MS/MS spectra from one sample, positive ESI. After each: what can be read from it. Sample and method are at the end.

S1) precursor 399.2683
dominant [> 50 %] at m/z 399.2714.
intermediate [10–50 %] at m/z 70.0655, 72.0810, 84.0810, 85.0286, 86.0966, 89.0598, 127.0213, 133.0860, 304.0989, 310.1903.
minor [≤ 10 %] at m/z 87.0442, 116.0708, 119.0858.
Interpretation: By mass alone: 119.0858 C9H11+, 116.0708 C5H10NO2+, 89.0598 C4H9O2+, 87.0442 C4H7O2+, 86.0966 C5H12N+, 85.0286 C4H5O2+, 84.0810 C5H10N+, 72.0810 C4H10N+, 70.0655 C4H8N+. Commonly read as 89.0598 (polyethylene glycol unit), 86.0966 (leucine or isoleucine immonium), 84.0810 (lysine or pipecolate immonium), though other structures fit. RT 2.7 min.

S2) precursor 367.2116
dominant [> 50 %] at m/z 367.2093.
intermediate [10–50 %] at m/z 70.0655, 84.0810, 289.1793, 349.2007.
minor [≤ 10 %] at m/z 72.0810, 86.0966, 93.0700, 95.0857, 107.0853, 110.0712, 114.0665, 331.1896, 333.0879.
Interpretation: Precursor loses H2O to 349.2007, 2 H2O to 331.1896. By mass alone: 107.0853 C8H11+, 95.0857 C7H11+, 93.0700 C7H9+, 86.0966 C5H12N+, 84.0810 C5H10N+, 72.0810 C4H10N+, 70.0655 C4H8N+. Commonly read as 86.0966 (leucine or isoleucine immonium), 84.0810 (lysine or pipecolate immonium), 70.0655 (proline immonium), though other structures fit. RT 2.8 min.

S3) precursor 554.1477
dominant [> 50 %] at m/z 177.0548 [C10H9O3+].
intermediate [10–50 %] at m/z 145.0285 [C9H5O2+], 178.0581.
minor [≤ 10 %] at m/z 70.0655, 72.0811, 84.0810, 86.0967, 117.0337, 146.0319, 151.0391 [C8H7O3+].
Interpretation: Likely formula C24H24O14 ([M+NH4]+, ion C24H28NO14+). (p = 0.73). RT 2.7 min.
Ranked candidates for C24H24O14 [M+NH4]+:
  0.07 COc1cc(C=CC(=O)OC(C(O)C(=O)O)C(O)C(OC(=O)c2ccc(O)c(OC)c2)C(=O)O)ccc1O (in silico)
  0.06 COc1cc(C=CC(=O)OC(C(=O)O)C(O)C(O)C(OC(=O)c2ccc(O)c(OC)c2)C(=O)O)ccc1O (in silico)
  0.87 other

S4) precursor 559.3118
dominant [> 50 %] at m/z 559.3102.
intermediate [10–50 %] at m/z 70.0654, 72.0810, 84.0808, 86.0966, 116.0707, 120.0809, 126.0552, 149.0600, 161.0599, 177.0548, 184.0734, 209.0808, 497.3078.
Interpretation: By mass alone: 126.0552 C6H8NO2+, 120.0809 C8H10N+, 116.0707 C5H10NO2+, 86.0966 C5H12N+, 84.0808 C5H10N+, 72.0810 C4H10N+, 70.0654 C4H8N+. Commonly read as 120.0809 (phenylalanine immonium), 84.0808 (lysine or pipecolate immonium), 70.0654 (proline immonium), though other structures fit. RT 2.8 min.

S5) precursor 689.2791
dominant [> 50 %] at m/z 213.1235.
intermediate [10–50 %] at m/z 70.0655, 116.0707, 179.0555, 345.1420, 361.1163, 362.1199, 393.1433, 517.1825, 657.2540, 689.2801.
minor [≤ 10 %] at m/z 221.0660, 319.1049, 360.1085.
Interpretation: Precursor loses CH4O to 657.2540. Ranked ion formulas (unconfirmed): C29H46N4O13P+ 0.87; C27H49N2O16S+ 0.12. The first would be C29H45N4O13P as [M+H]+. Under C29H46N4O13P+: fragment formulas: 657.2540 C28H42N4O12P+, 393.1433 C15H26N2O8P+, 360.1085 C18H18NO7+, 213.1235 C10H17N2O3+, 116.0707 C5H10NO2+, 70.0655 C4H8N+. RT 2.7 min.

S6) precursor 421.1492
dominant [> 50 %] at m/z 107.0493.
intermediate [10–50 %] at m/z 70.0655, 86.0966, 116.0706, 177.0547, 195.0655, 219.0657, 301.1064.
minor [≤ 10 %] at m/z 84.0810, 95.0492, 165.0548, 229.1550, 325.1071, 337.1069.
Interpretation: By mass alone: 116.0706 C5H10NO2+, 86.0966 C5H12N+, 84.0810 C5H10N+, 70.0655 C4H8N+. Commonly read as 86.0966 (leucine or isoleucine immonium), though other structures fit. RT 2.6 min.

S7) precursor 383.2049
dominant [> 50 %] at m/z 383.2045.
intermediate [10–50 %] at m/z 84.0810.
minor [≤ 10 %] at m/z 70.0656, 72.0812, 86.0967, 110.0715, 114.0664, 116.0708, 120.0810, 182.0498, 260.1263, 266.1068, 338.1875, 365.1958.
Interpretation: Precursor loses H2O to 365.1958. By mass alone: 120.0810 C8H10N+, 116.0708 C5H10NO2+, 86.0967 C5H12N+, 84.0810 C5H10N+, 72.0812 C4H10N+, 70.0656 C4H8N+. Commonly read as 120.0810 (phenylalanine immonium), 86.0967 (leucine or isoleucine immonium), 84.0810 (lysine or pipecolate immonium), though other structures fit. Ranked ion formulas (unconfirmed): C14H32N4O6P+ 0.27. RT 2.8 min.

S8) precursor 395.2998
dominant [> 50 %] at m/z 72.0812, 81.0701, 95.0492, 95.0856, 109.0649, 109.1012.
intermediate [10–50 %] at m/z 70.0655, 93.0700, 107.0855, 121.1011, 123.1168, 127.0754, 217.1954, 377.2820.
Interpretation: By mass alone: 123.1168 C9H15+, 109.1012 C8H13+, 107.0855 C8H11+, 95.0856 C7H11+, 93.0700 C7H9+, 81.0701 C6H9+, 72.0812 C4H10N+, 70.0655 C4H8N+. Commonly read as 70.0655 (proline immonium), though other structures fit. RT 2.7 min.

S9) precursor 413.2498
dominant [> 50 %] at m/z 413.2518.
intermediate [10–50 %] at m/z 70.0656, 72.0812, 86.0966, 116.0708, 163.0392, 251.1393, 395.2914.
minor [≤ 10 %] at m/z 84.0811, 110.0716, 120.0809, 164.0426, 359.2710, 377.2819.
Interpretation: By mass alone: 120.0809 C8H10N+, 116.0708 C5H10NO2+, 86.0966 C5H12N+, 84.0811 C5H10N+, 72.0812 C4H10N+, 70.0656 C4H8N+. Commonly read as 120.0809 (phenylalanine immonium), 86.0966 (leucine or isoleucine immonium), 84.0811 (lysine or pipecolate immonium), though other structures fit. RT 2.8 min.

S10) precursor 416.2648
dominant [> 50 %] at m/z 416.2653 [C21H38NO7+ precursor].
intermediate [10–50 %] at m/z 60.0813 [C3H10N+], 71.0859 [C5H11+], 72.0811 [C4H10N+], 85.0286 [C4H5O2+], 86.0967 [C5H12N+], 99.0805 [C6H11O+], 181.0497 [C9H9O4+].
minor [≤ 10 %] at m/z 70.0655 [C4H8N+], 81.0701 [C6H9+], 84.0810 [C5H10N+], 144.1019 [C7H14NO2+], 177.1276 [C12H17O+], 294.1568.
Interpretation: A weak lead: CAR 14:2;O3, C21H37NO7, [M+H]+. (p = 0.58). RT 2.6 min.

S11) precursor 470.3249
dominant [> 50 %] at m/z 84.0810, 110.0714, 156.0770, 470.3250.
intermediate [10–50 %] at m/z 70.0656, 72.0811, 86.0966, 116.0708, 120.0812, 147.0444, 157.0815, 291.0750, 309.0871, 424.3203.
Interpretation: Precursor loses CH2O2 to 424.3203. By mass alone: 120.0812 C8H10N+, 116.0708 C5H10NO2+, 86.0966 C5H12N+, 84.0810 C5H10N+, 72.0811 C4H10N+, 70.0656 C4H8N+. Commonly read as 120.0812 (phenylalanine immonium), 86.0966 (leucine or isoleucine immonium), 84.0810 (lysine or pipecolate immonium), though other structures fit. RT 2.8 min.

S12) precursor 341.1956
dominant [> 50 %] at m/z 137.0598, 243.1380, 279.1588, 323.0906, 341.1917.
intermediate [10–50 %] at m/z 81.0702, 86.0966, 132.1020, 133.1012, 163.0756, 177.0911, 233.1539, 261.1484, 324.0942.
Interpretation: By mass alone: 133.1012 C10H13+, 86.0966 C5H12N+, 81.0702 C6H9+. Commonly read as 86.0966 (leucine or isoleucine immonium), though other structures fit. RT 2.8 min.

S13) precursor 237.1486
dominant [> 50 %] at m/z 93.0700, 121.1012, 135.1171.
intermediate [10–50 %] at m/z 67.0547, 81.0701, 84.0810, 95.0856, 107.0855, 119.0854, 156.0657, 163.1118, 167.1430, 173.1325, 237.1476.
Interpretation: Precursor loses CH2O2 + H2O to 173.1325. By mass alone: 173.1325 C13H17+, 135.1171 C10H15+, 119.0854 C9H11+, 107.0855 C8H11+, 95.0856 C7H11+, 93.0700 C7H9+, 84.0810 C5H10N+, 81.0701 C6H9+, 67.0547 C5H7+. Commonly read as 84.0810 (lysine or pipecolate immonium), though other structures fit. RT 2.7 min.

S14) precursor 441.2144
dominant [> 50 %] at m/z 98.0602 [C5H8NO+], 441.2130 [C23H29N4O5+ precursor].
intermediate [10–50 %] at m/z 70.0656 [C4H8N+], 72.0811 [C4H10N+], 84.0810 [C5H10N+], 86.0966 [C5H12N+], 97.0762 [C5H9N2+], 110.0714 [C5H8N3+], 114.1025 [C5H12N3+], 115.0868 [C5H11N2O+], 157.1088 [C6H13N4O+], 225.0913 [C15H13O2+], 267.1016 [C17H15O3+ (C6H14N4O2 lost)], 285.1123 [C17H17O4+ (C6H12N4O lost)].
Interpretation: Likely formula C23H28N4O5 ([M+H]+, ion C23H29N4O5+). (p = 0.75). RT 2.6 min.
Ranked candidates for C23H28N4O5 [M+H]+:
  0.13 N=C(N)NCCCCNC(=O)C1c2cc(CCC(=O)O)ccc2OC1c1ccc(O)cc1 (in silico)
  0.03 N=C(N)NCCCCNC(=O)C1C(c2ccc(O)cc2)C(C(=O)O)C1c1ccc(O)cc1 (in silico)
  0.84 other

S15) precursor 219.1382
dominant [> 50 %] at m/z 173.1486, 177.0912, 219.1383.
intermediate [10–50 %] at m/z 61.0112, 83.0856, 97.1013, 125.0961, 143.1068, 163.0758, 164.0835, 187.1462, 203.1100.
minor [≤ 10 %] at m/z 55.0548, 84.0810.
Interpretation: Precursor loses C3H6 to 177.0912, C4H8 to 163.0758. By mass alone: 97.1013 C7H13+, 84.0810 C5H10N+, 83.0856 C6H11+, 55.0548 C4H7+. RT 2.8 min.

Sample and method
Organism: Mus musculus
Mass spectrometer: Q Exactive
Preparation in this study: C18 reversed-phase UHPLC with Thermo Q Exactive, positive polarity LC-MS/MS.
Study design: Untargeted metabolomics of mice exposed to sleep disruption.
Treatment: sleep disruption (group not specified)
Strain: C57BL/6N
Method: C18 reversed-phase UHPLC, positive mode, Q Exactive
Data set: ONR MouseStudy
